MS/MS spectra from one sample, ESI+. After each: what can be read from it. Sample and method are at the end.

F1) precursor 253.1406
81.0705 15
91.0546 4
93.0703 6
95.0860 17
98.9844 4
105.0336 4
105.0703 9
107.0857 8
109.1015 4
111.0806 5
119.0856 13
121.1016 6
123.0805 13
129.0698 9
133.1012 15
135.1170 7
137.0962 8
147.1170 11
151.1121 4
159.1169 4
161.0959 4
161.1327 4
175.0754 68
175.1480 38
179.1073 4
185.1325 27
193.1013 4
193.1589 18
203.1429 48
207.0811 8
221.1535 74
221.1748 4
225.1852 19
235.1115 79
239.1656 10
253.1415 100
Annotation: Tentative composition C12H22NaO4+. Some main peaks are unassigned, so the spectrum may be mixed. RT 587 s.

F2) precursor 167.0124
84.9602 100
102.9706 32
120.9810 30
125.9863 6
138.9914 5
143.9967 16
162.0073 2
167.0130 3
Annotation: Likely inorganic or metal-containing ion. RT 574 s.

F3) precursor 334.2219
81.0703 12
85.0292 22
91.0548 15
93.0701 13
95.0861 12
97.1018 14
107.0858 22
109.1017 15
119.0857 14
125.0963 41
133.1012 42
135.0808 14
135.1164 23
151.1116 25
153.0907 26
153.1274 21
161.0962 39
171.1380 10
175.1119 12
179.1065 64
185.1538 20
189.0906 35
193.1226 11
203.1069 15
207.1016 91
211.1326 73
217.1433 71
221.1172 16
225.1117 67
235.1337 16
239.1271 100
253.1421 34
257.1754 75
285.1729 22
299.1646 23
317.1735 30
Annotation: Ion C16H32NO6+, likely [M+NH4]+ of C16H28O6; structure open. A better scan would help confirm this. RT 577 s.
Peak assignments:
  81.0703: C6H9+
  85.0292: C4H5O2+
  91.0548: C7H7+
  93.0701: C7H9+
  95.0861: C7H11+
  97.1018: C7H13+
  107.0858: C8H11+
  109.1017: C8H13+
  119.0857: C9H11+
  125.0963: C8H13O+
  133.1012: C10H13+
  135.0808: C9H11O+
  135.1164: C10H15+
  151.1116: C10H15O+
  153.0907: C9H13O2+
  153.1274: C10H17O+
  161.0962: C11H13O+
  171.1380: C10H19O2+
  175.1119: C12H15O+
  179.1065: C11H15O2+
  185.1538: C11H21O2+
  203.1069: C13H15O2+
  217.1433: C11H21O4+
  221.1172: C13H17O3+
  235.1337: C14H19O3+ (C2H13NO3 lost)
  239.1271: C13H19O4+ (C3H13NO2 lost)
  257.1754: C14H25O4+ (C2H7NO2 lost)

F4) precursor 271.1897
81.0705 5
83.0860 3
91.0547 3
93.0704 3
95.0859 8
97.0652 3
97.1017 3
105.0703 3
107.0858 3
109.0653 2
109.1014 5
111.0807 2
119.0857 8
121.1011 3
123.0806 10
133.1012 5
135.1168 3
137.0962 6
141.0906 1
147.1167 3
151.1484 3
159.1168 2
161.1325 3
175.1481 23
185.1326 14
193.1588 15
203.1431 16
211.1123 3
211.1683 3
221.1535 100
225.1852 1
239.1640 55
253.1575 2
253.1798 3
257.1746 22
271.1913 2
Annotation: A weak lead: FA 14:2;O2 methyl ester, C15H26O4, [M+H]+. RT 585 s.
Peak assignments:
  81.0705: C6H9+
  95.0859: C7H11+
  109.1014: C8H13+
  119.0857: C9H11+
  123.0806: C8H11O+
  133.1012: C10H13+
  137.0962: C9H13O+
  175.1481: C13H19+ (C2H8O4 lost)
  185.1326: C14H17+ (CH10O4 lost)
  193.1588: C13H21O+ (C2H6O3 lost)
  203.1431: C14H19O+ (CH8O3 lost)
  221.1535: C14H21O2+ (CH6O2 lost)
  239.1640: C14H23O3+ (CH4O lost)
  257.1746: C14H25O4+ (CH2 lost)
  271.1913: C15H27O4+ precursor

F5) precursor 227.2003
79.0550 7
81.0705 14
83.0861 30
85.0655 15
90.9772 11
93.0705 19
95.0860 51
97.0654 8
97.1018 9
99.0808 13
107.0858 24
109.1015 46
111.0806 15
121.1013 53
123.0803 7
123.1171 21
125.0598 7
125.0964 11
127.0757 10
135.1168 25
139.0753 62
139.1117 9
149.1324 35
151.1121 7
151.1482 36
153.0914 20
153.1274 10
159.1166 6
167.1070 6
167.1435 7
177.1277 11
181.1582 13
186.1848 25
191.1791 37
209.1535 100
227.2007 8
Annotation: The ion is C14H27O2+. RT 584 s.
Peak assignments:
  79.0550: C6H7+
  81.0705: C6H9+
  83.0861: C6H11+
  85.0655: C5H9O+
  93.0705: C7H9+
  95.0860: C7H11+
  97.0654: C6H9O+
  97.1018: C7H13+
  99.0808: C6H11O+
  107.0858: C8H11+
  109.1015: C8H13+
  111.0806: C7H11O+
  121.1013: C9H13+
  123.0803: C8H11O+
  123.1171: C9H15+
  125.0964: C8H13O+
  127.0757: C7H11O2+
  139.1117: C9H15O+ (C5H12O lost)
  149.1324: C11H17+ (C3H10O2 lost)
  151.1482: C11H19+ (C3H8O2 lost)
  153.1274: C10H17O+ (C4H10O lost)
  167.1435: C11H19O+ (C3H8O lost)
  181.1582: C12H21O+ (C2H6O lost)
  191.1791: C14H23+ (2 H2O lost)
  227.2007: C14H27O2+ precursor

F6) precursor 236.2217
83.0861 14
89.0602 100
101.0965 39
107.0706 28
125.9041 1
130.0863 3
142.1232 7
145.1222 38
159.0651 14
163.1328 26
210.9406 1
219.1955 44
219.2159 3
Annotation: Likely 1-[2-(2-butoxyethoxy)ethoxy]butane, CCCCOCCOCCOCCCC (C12H26O3, [M+NH4]+). RT 596 s.
Ranked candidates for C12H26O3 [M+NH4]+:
  1-[2-(2-butoxyethoxy)ethoxy]butane, CCCCOCCOCCOCCCC: 80%
  something else: 20%
Peak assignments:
  83.0861: C6H11+
  101.0965: C6H13O+ (piece *CCOCCCC)
  107.0706: C4H11O3+
  163.1328: C8H19O3+ (piece *OCCOCCOCCCC)
  219.1955: C12H27O3+ (NH3 lost)

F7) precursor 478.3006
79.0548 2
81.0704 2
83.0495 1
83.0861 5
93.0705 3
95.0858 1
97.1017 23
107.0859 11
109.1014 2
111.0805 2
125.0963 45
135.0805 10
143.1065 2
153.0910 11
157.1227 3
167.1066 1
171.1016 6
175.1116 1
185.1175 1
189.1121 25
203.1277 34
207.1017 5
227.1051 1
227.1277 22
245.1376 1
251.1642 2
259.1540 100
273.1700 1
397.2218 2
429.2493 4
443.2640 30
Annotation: Tentative composition C23H44NO9+. RT 601 s.
Peak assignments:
  83.0861: C6H11+
  97.1017: C7H13+
  107.0859: C8H11+
  125.0963: C8H13O+
  135.0805: C9H11O+
  153.0910: C9H13O2+
  171.1016: C9H15O3+
  189.1121: C9H17O4+
  203.1277: C10H19O4+
  207.1017: C12H15O3+
  227.1277: C12H19O4+
  259.1540: C13H23O5+
  443.2640: C23H39O8+ (H2O + NH3 lost)

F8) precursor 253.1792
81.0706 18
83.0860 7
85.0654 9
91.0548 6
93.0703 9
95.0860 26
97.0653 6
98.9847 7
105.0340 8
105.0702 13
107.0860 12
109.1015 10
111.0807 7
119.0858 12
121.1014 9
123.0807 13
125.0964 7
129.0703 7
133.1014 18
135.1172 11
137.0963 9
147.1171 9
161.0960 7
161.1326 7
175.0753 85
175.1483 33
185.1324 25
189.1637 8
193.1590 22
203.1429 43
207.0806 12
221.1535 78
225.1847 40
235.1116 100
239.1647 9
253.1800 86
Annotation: The ion is C15H25O3+. RT 586 s.
Peak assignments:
  81.0706: C6H9+
  83.0860: C6H11+
  85.0654: C5H9O+
  91.0548: C7H7+
  93.0703: C7H9+
  95.0860: C7H11+
  97.0653: C6H9O+
  105.0340: C7H5O+
  105.0702: C8H9+
  107.0860: C8H11+
  109.1015: C8H13+
  111.0807: C7H11O+
  119.0858: C9H11+
  121.1014: C9H13+
  123.0807: C8H11O+
  125.0964: C8H13O+
  129.0703: C10H9+
  133.1014: C10H13+
  135.1172: C10H15+
  137.0963: C9H13O+
  147.1171: C11H15+
  161.1326: C12H17+ (C3H8O3 lost)
  175.1483: C13H19+ (C2H6O3 lost)
  185.1324: C14H17+ (CH8O3 lost)
  189.1637: C14H21+ (CH2O2 + H2O lost)
  193.1590: C13H21O+ (C2H4O2 lost)
  203.1429: C14H19O+ (CH6O2 lost)
  221.1535: C14H21O2+ (CH4O lost)
  225.1847: C14H25O2+ (CO lost)
  239.1647: C14H23O3+ (CH2 lost)
  253.1800: C15H25O3+ precursor

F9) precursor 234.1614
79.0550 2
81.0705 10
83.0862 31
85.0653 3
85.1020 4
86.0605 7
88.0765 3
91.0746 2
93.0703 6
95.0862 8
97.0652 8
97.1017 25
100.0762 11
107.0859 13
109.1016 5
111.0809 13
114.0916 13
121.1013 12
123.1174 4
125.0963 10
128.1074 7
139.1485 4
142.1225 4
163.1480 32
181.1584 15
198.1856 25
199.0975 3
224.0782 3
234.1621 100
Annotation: Tentative composition C12H25ClNO+. A better scan would help confirm this. RT 589 s.
Peak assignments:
  79.0550: C6H7+
  81.0705: C6H9+
  83.0862: C6H11+
  85.0653: C5H9O+
  85.1020: C6H13+
  86.0605: C4H8NO+
  88.0765: C4H10NO+
  93.0703: C7H9+
  95.0862: C7H11+
  97.0652: C6H9O+
  97.1017: C7H13+
  100.0762: C5H10NO+
  107.0859: C8H11+
  109.1016: C8H13+
  111.0809: C7H11O+
  114.0916: C6H12NO+
  121.1013: C9H13+
  123.1174: C9H15+
  125.0963: C8H13O+
  128.1074: C7H14NO+
  139.1485: C10H19+ (C2H6ClNO lost)
  142.1225: C8H16NO+ (C4H9Cl lost)
  198.1856: C12H24NO+ (HCl lost)
  234.1621: C12H25ClNO+ precursor

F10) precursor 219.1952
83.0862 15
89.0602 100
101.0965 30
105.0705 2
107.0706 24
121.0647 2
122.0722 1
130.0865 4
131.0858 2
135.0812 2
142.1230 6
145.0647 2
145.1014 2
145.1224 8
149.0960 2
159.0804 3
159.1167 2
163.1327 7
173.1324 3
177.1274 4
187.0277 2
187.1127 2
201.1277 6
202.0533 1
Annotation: Tentatively 1-[2-(2-butoxyethoxy)ethoxy]butane, CCCCOCCOCCOCCCC or a related isomer (C12H26O3, [M+H]+). Likely class: Organooxygen compounds. RT 595 s.
Peak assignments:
  83.0862: C6H11+
  101.0965: C6H13O+
  107.0706: C4H11O3+
  145.1224: C8H17O2+ (C4H10O lost)
  163.1327: C8H19O3+ (C4H8 lost)

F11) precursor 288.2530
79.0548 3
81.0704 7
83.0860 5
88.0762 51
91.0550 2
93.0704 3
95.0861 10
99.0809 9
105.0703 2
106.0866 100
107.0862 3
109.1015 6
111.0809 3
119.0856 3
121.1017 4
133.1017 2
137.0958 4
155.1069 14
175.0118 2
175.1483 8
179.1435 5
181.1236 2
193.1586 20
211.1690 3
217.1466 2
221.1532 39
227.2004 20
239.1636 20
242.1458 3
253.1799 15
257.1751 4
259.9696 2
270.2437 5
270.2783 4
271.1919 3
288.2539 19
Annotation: Tentatively Lauryl diethanolamide, CCCCCCCCCCCC(=O)N(CCO)CCO or a related isomer (C16H33NO3, [M+H]+). RT 582 s.
Ranked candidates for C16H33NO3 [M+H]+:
  Lauryl diethanolamide, CCCCCCCCCCCC(=O)N(CCO)CCO: 60%
  something else: 40%
Peak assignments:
  81.0704: C6H9+
  83.0860: C6H11+
  88.0762: C4H10NO+
  95.0861: C7H11+
  99.0809: C6H11O+
  106.0866: C4H12NO2+
  109.1015: C8H13+
  155.1069: C9H15O2+
  175.1483: C13H19+
  193.1586: C13H21O+ (C3H13NO2 lost)
  227.2004: C14H27O2+ (C2H7NO lost)
  270.2437: C16H32NO2+ (H2O lost)
  288.2539: C16H34NO3+ precursor

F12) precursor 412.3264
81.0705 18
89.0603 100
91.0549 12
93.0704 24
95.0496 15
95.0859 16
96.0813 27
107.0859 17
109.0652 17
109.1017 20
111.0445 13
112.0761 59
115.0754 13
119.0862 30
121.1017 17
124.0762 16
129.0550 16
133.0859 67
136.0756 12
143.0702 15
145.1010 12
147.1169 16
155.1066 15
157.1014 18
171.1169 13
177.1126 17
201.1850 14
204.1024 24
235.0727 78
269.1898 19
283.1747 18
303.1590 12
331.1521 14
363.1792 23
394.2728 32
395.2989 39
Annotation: The ion is C20H46NO7+. A better scan would help confirm this. RT 577 s.
Peak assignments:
  81.0705: C6H9+
  89.0603: C4H9O2+
  91.0549: C7H7+
  93.0704: C7H9+
  95.0496: C6H7O+
  95.0859: C7H11+
  107.0859: C8H11+
  109.0652: C7H9O+
  109.1017: C8H13+
  111.0445: C6H7O2+
  115.0754: C6H11O2+
  119.0862: C9H11+
  121.1017: C9H13+
  129.0550: C6H9O3+
  133.0859: C6H13O3+
  143.0702: C7H11O3+
  145.1010: C11H13+
  147.1169: C11H15+
  155.1066: C9H15O2+
  157.1014: C12H13+
  171.1169: C13H15+
  177.1126: C8H17O4+
  201.1850: C12H25O2+
  283.1747: C12H27O7+

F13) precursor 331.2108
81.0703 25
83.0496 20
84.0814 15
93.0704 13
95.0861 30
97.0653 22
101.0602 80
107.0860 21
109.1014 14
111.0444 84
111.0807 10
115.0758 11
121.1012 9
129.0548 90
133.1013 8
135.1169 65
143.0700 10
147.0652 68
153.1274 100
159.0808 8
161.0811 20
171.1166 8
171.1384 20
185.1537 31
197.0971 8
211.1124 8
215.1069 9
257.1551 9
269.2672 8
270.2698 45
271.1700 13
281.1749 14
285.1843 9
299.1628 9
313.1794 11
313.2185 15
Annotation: Losses from the precursor: C6H10O4 to 185.1537. Low-mass fragments fit 171.1384 C10H19O2+, 161.0811 C7H13O4+, 153.1274 C10H17O+, 135.1169 C10H15+, 133.1013 C10H13+, 129.0548 C6H9O3+, 121.1012 C9H13+, 115.0758 C6H11O2+, 111.0807 C7H11O+, 111.0444 C6H7O2+, 109.1014 C8H13+, 107.0860 C8H11+, 101.0602 C5H9O2+, 97.0653 C6H9O+, 95.0861 C7H11+, 93.0704 C7H9+, 84.0814 C5H10N+, 83.0496 C5H7O+, 81.0703 C6H9+. Often a marker: 84.0814 (lysine or pipecolate immonium); isomers are possible. RT 588 s.

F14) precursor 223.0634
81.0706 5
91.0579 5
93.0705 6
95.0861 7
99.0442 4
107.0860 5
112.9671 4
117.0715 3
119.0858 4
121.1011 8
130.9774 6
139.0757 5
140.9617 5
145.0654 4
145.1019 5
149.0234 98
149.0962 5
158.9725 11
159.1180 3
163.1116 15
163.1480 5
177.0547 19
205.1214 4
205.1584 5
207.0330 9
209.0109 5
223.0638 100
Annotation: Low-mass fragments fit 107.0860 C8H11+, 95.0861 C7H11+, 93.0705 C7H9+, 81.0706 C6H9+. RT 597 s.

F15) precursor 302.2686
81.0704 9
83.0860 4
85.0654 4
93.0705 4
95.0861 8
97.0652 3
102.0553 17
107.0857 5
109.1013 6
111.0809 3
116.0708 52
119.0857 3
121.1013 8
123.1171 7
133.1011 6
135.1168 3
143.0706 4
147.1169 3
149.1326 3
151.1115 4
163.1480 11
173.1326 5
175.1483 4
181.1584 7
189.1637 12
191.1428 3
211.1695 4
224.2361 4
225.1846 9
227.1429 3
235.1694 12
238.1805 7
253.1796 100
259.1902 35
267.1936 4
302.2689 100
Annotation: Tentative composition C17H36NO3+. RT 575 s.

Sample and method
Instrument: Q Exactive
Sample: run type: pooled QC; method: acidic mobile phase
Dataset: 2D-DOM I
